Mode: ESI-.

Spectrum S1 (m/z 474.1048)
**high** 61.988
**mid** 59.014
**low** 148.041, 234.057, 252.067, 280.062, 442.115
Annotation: Formula candidates: C22H20NO11- (100% of fragment height); C23H24NO6S2- (100% of fragment height). Assuming C22H20NO11-: main product ions: 252.067 C15H10NO3-, 59.014 C2H3O2-. Collision energy 27.5.

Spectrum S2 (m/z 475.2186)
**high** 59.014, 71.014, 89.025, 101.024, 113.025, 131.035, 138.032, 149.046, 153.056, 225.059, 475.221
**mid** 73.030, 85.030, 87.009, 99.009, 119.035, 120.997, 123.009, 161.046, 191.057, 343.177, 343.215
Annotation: Likely formula C22H36O11 ([M-H]-, ion C22H35O11-). Confidence 0.86. Collision energy 27.5.
Annotated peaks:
- m/z 59.014 C2H3O2-
- m/z 71.014 C3H3O2-
- m/z 73.030 C3H5O2-
- m/z 85.030 C4H5O2-
- m/z 87.009 C3H3O3-
- m/z 89.025 C3H5O3-
- m/z 99.009 C4H3O3-
- m/z 101.024 C4H5O3-
- m/z 113.025 C5H5O3-
- m/z 119.035 C4H7O4-
- m/z 131.035 C5H7O4-
- m/z 138.032 C7H6O3-•
- m/z 149.046 C5H9O5-
- m/z 153.056 C8H9O3-
- m/z 161.046 C6H9O5-
- m/z 191.057 C7H11O6-
- m/z 343.177 C17H27O7-
- m/z 343.215 C18H31O6-
- m/z 475.221 C22H35O11- (precursor)

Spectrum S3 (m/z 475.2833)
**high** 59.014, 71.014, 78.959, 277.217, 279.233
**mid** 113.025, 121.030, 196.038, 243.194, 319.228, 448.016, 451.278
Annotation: Formula candidates: C24H44O7P- (80% of fragment height). Top candidate: [M-H]- of C24H45O7P. Assuming C24H44O7P-: peaks explained: 319.228 C20H31O3-, 279.233 C18H31O2-, 277.217 C18H29O2-, 121.030 C7H5O2-, 113.025 C5H5O3-, 78.959 O3P-, 71.014 C3H3O2-, 59.014 C2H3O2-. Collision energy 27.5.

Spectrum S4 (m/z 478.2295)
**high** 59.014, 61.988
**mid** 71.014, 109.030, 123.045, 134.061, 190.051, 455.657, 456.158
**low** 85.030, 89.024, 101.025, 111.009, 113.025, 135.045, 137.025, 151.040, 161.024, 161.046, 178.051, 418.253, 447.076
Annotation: Formula candidates: C21H36NO11- (81% of fragment height). Assuming C21H36NO11-: peaks explained: 190.051 C10H8NO3-, 178.051 C9H8NO3-, 151.040 C8H7O3-, 134.061 C8H8NO-, 123.045 C7H7O2-, 109.030 C6H5O2-, 101.025 C4H5O3-, 89.024 C3H5O3-, 85.030 C4H5O2-, 71.014 C3H3O2-, 59.014 C2H3O2-. Collision energy 27.5.

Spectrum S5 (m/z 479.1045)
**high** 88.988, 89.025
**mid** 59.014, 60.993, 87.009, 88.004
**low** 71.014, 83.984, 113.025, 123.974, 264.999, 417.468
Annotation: Ion formula probably C18H23O15-. Confidence 0.80. Collision energy 27.5.
Annotated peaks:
- m/z 59.014 C2H3O2-
- m/z 60.993 CHO3-
- m/z 71.014 C3H3O2-
- m/z 87.009 C3H3O3-
- m/z 88.988 C2HO4-
- m/z 89.025 C3H5O3-

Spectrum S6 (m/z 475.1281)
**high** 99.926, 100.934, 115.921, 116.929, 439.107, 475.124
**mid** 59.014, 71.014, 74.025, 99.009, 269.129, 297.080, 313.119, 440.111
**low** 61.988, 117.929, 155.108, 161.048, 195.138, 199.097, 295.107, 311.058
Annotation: Mass differences fit 2 H2O to 439.107. By mass alone: 99.009 C4H3O3-, 74.025 C2H4NO2-, 71.014 C3H3O2-, 59.014 C2H3O2-. Collision energy 27.5.

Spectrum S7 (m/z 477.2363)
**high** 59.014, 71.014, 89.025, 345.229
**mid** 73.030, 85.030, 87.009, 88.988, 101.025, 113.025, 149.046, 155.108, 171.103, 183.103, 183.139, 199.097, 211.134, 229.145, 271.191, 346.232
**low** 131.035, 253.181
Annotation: By mass alone: 171.103 C9H15O3-, 155.108 C9H15O2-, 113.025 C5H5O3-, 101.025 C4H5O3-, 89.025 C3H5O3-, 87.009 C3H3O3-, 85.030 C4H5O2-, 73.030 C3H5O2-, 71.014 C3H3O2-, 59.014 C2H3O2-. Commonly read as 89.025 (lactate), though other structures fit. Collision energy 27.5.

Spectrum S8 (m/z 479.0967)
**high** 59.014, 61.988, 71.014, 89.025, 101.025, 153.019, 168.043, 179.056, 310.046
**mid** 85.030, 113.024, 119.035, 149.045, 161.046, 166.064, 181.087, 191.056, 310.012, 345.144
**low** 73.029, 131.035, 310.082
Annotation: Ion formula probably C19H24ClO12-. Confidence 0.58. Collision energy 27.5.
Annotated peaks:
- m/z 59.014 C2H3O2-
- m/z 71.014 C3H3O2-
- m/z 73.029 C3H5O2-
- m/z 85.030 C4H5O2-
- m/z 89.025 C3H5O3-
- m/z 101.025 C4H5O3-
- m/z 113.024 C5H5O3-
- m/z 119.035 C4H7O4-
- m/z 131.035 C5H7O4-
- m/z 149.045 C5H9O5-
- m/z 153.019 C7H5O4-
- m/z 161.046 C6H9O5-
- m/z 168.043 C8H8O4-•
- m/z 179.056 C6H11O6-
- m/z 181.087 C10H13O3-
- m/z 191.056 C7H11O6-
- m/z 310.046 C11H15ClO8-•

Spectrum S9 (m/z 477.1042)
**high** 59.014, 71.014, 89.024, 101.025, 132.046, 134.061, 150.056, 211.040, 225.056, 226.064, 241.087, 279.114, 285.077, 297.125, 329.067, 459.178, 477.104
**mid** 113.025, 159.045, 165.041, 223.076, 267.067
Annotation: Ion formula probably C22H21O12-. Confidence 0.83. Collision energy 27.5.
Annotated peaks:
- m/z 59.014 C2H3O2-
- m/z 71.014 C3H3O2-
- m/z 89.024 C3H5O3-
- m/z 101.025 C4H5O3-
- m/z 113.025 C5H5O3-
- m/z 159.045 C10H7O2-
- m/z 165.041 C5H9O6-
- m/z 211.040 C13H7O3-
- m/z 223.076 C15H11O2-
- m/z 225.056 C14H9O3-
- m/z 226.064 C14H10O3-•
- m/z 241.087 C15H13O3-
- m/z 267.067 C16H11O4-
- m/z 285.077 C16H13O5-
- m/z 329.067 C17H13O7-
- m/z 477.104 C22H21O12- (precursor)

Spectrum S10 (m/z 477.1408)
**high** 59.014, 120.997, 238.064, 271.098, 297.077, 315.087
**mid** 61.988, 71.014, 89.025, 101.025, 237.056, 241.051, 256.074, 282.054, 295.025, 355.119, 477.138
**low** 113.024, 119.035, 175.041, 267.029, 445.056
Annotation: Ion formula probably C23H25O11-. Confidence 0.61. Collision energy 27.5.
Annotated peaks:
- m/z 59.014 C2H3O2-
- m/z 71.014 C3H3O2-
- m/z 89.025 C3H5O3-
- m/z 101.025 C4H5O3-
- m/z 237.056 C15H9O3-
- m/z 238.064 C15H10O3-•
- m/z 241.051 C14H9O4-
- m/z 256.074 C15H12O4-•
- m/z 271.098 C16H15O4-
- m/z 297.077 C17H13O5-
- m/z 315.087 C17H15O6-
- m/z 355.119 C20H19O6-
- m/z 477.138 C23H25O11- (precursor)

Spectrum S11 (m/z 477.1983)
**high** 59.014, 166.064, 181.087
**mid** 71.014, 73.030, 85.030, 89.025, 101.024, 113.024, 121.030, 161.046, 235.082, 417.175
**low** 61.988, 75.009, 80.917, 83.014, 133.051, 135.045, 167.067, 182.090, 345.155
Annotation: Tentatively COc1cc(CCCO)ccc1OC(CO)COC1OC(CO)C(O)C(O)C1O or a related isomer (C19H30O10, [M+CH3COO]-). Confidence 0.53. Collision energy 27.5.
Ranked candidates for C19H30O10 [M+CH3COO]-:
- COc1cc(CCCO)ccc1OC(CO)COC1OC(CO)C(O)C(O)C1O, p=0.53
- something else, p=0.47
Annotated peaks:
- m/z 59.014 C2H3O2-
- m/z 71.014 C3H3O2-
- m/z 73.030 C3H5O2-
- m/z 85.030 C4H5O2-
- m/z 89.025 C3H5O3-
- m/z 101.024 C4H5O3-
- m/z 113.024 C5H5O3-
- m/z 121.030 C7H5O2-
- m/z 161.046 C6H9O5-
- m/z 166.064 C9H10O3-•
- m/z 181.087 C10H13O3-
- m/z 235.082 C9H15O7-
- m/z 345.155 C16H25O8-

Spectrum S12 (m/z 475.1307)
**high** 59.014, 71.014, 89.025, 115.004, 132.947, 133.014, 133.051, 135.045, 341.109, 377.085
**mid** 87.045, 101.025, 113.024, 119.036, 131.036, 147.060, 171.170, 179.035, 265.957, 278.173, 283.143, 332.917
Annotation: Ion formula probably C16H27O16-. Confidence 0.86. Collision energy 27.5.
Annotated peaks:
- m/z 59.014 C2H3O2-
- m/z 71.014 C3H3O2-
- m/z 87.045 C4H7O2-
- m/z 89.025 C3H5O3-
- m/z 101.025 C4H5O3-
- m/z 113.024 C5H5O3-
- m/z 115.004 C4H3O4-
- m/z 119.036 C4H7O4-
- m/z 131.036 C5H7O4-
- m/z 133.014 C4H5O5-
- m/z 133.051 C5H9O4-
- m/z 135.045 C8H7O2-
- m/z 179.035 C9H7O4-
- m/z 341.109 C12H21O11-

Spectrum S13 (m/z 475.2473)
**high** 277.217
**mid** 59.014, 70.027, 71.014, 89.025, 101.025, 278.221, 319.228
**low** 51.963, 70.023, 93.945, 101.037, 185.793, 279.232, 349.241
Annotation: Ion formula probably C24H40ClO7-. Confidence 0.66. Collision energy 27.5.
Annotated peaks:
- m/z 59.014 C2H3O2-
- m/z 71.014 C3H3O2-
- m/z 89.025 C3H5O3-
- m/z 101.025 C4H5O3-
- m/z 277.217 C18H29O2-
- m/z 319.228 C20H31O3-

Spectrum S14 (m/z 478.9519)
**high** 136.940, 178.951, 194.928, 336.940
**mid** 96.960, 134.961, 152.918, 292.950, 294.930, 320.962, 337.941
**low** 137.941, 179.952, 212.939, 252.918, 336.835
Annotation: Likely inorganic or metal-containing ion. Confidence 0.80. Collision energy 27.5.

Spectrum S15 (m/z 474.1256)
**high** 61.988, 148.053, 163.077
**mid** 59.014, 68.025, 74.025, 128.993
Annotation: By mass alone: 74.025 C2H4NO2-, 68.025 C2H2N3-, 59.014 C2H3O2-. Collision energy 27.5.

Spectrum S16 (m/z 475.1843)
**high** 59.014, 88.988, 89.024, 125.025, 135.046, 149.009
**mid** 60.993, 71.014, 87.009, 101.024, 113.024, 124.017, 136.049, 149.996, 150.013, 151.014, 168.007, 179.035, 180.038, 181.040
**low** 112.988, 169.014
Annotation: By mass alone: 125.025 C6H5O3-, 113.024 C5H5O3-, 101.024 C4H5O3-, 89.024 C3H5O3-, 87.009 C3H3O3-, 71.014 C3H3O2-, 59.014 C2H3O2-. Commonly read as 89.024 (lactate), though other structures fit. Collision energy 27.5.

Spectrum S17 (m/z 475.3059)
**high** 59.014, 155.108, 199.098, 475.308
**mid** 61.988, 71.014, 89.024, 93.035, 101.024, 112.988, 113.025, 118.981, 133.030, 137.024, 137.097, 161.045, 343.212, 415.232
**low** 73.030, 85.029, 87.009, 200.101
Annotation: Ion formula probably C28H43O6-. Confidence 0.86. Collision energy 27.5.
Annotated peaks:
- m/z 59.014 C2H3O2-
- m/z 71.014 C3H3O2-
- m/z 73.030 C3H5O2-
- m/z 85.029 C4H5O2-
- m/z 87.009 C3H3O3-
- m/z 89.024 C3H5O3-
- m/z 93.035 C6H5O-
- m/z 101.024 C4H5O3-
- m/z 112.988 C4HO4-
- m/z 113.025 C5H5O3-
- m/z 133.030 C8H5O2-
- m/z 137.024 C7H5O3-
- m/z 137.097 C9H13O-
- m/z 155.108 C9H15O2-
- m/z 161.045 C6H9O5-
- m/z 199.098 C10H15O4-
- m/z 343.212 C18H31O6-
- m/z 475.308 C28H43O6- (precursor)

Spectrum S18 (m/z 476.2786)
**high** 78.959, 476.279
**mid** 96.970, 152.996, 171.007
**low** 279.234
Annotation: Likely GP-NAE 18:2, CCCCCC=CCC=CCCCCCCCC(=O)NCCOP(=O)(O)OCC(O)CO or a close isomer (C23H44NO7P, [M-H]-). Confidence 0.78. Collision energy 27.5.
Ranked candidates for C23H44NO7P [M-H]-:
- GP-NAE 18:2, CCCCCC=CCC=CCCCCCCCC(=O)NCCOP(=O)(O)OCC(O)CO, p=0.78
- something else, p=0.22
Annotated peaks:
- m/z 78.959 O3P-
- m/z 96.970 H2O4P-
- m/z 152.996 C3H6O5P-
- m/z 171.007 C3H8O6P-
- m/z 476.279 C23H43NO7P- (precursor)

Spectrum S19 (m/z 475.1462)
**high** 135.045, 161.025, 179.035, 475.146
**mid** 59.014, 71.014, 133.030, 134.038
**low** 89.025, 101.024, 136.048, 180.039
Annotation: Tentatively O=C(C=Cc1ccc(O)c(O)c1)OCC1OC(OCC(O)C(O)C(O)CO)C(O)C(O)C1O or a related isomer (C20H28O13, [M-H]-). Confidence 0.52. Collision energy 27.5.
Ranked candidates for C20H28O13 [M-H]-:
- O=C(C=Cc1ccc(O)c(O)c1)OCC1OC(OCC(O)C(O)C(O)CO)C(O)C(O)C1O, p=0.30
- something else, p=0.70
Annotated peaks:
- m/z 59.014 C2H3O2-
- m/z 71.014 C3H3O2-
- m/z 89.025 C3H5O3-
- m/z 133.030 C8H5O2-
- m/z 135.045 C8H7O2-
- m/z 161.025 C9H5O3-
- m/z 179.035 C9H7O4-
- m/z 475.146 C20H27O13- (precursor)

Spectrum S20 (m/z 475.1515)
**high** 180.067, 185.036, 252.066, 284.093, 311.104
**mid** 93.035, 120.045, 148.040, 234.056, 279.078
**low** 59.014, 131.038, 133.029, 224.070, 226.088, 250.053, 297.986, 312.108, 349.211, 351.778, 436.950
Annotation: Ion formula probably C26H23N2O7-. Confidence 0.61. Collision energy 27.5.
Annotated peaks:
- m/z 93.035 C6H5O-
- m/z 120.045 C7H6NO-
- m/z 133.029 C8H5O2-
- m/z 148.040 C8H6NO2-
- m/z 180.067 C9H10NO3-
- m/z 226.088 C14H12NO2-
- m/z 234.056 C15H8NO2-
- m/z 252.066 C15H10NO3-
- m/z 279.078 C16H11N2O3-
- m/z 284.093 C16H14NO4-
- m/z 311.104 C17H15N2O4-

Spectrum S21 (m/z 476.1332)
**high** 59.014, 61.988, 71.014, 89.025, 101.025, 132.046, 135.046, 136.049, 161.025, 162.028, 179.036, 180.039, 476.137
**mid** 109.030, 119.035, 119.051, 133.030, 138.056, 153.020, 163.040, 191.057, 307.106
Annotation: By mass alone: 109.030 C6H5O2-, 101.025 C4H5O3-, 89.025 C3H5O3-, 71.014 C3H3O2-, 59.014 C2H3O2-. Commonly read as 89.025 (lactate), though other structures fit. Collision energy 27.5.

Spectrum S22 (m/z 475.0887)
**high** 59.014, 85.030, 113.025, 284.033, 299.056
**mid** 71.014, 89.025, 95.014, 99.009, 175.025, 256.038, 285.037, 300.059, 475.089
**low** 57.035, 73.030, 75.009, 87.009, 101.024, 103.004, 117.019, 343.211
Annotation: Tentatively COc1ccc(-c2cc(=O)c3c(O)cc(O)cc3o2)cc1OC1OC(C(=O)O)C(O)C(O)C1O or a related isomer (C22H20O12, [M-H]-). Confidence 0.51. Collision energy 27.5.
Annotated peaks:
- m/z 59.014 C2H3O2-
- m/z 71.014 C3H3O2-
- m/z 75.009 C2H3O3-
- m/z 85.030 C4H5O2-
- m/z 89.025 C3H5O3-
- m/z 95.014 C5H3O2-
- m/z 99.009 C4H3O3-
- m/z 113.025 C5H5O3-
- m/z 175.025 C6H7O6-
- m/z 284.033 C15H8O6-•
- m/z 299.056 C16H11O6-
- m/z 475.089 C22H19O12- (precursor)

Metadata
Species named by the depositors: Clematis chinensis
Acquired on: Q Exactive
Project: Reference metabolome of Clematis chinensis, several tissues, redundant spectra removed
